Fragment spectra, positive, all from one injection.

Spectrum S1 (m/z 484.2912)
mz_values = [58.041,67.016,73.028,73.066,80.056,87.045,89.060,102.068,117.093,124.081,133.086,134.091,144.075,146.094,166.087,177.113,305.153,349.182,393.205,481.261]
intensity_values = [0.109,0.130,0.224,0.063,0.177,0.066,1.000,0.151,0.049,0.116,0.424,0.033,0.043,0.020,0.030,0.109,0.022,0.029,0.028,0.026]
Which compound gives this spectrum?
Unknown. tR 12.8 min.

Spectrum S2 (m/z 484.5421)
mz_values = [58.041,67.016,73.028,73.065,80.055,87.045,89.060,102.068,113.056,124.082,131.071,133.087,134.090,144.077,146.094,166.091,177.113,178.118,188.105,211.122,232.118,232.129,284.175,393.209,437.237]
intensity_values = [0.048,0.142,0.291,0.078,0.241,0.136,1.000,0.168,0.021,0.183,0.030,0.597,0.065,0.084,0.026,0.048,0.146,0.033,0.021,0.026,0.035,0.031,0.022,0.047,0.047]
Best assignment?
Unknown. tR 12.8 min.

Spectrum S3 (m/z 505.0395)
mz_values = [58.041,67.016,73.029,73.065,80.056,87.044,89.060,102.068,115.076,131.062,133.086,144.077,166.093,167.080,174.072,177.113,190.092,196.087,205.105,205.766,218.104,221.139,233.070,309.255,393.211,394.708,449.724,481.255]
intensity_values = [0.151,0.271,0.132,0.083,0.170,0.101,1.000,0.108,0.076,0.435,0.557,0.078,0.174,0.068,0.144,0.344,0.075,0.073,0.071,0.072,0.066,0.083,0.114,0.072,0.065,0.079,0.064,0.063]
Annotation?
No annotation. tR 12.8 min.

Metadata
Source: Mus musculus
Acquired on: 6545 Q-TOF LC/MS
Treatment: untreated control
Material: bronchoalveolar lavage fluid
Health: healthy
Extract: chloroform-methanol-water (1:3:1)
Latitude and longitude as deposited: 40.00 N, 83.02 W
Data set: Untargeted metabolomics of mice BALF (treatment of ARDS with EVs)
Keywords: BALF, Mouse, ARDS, Lung inflammation, Extracellular vesicles
Accession: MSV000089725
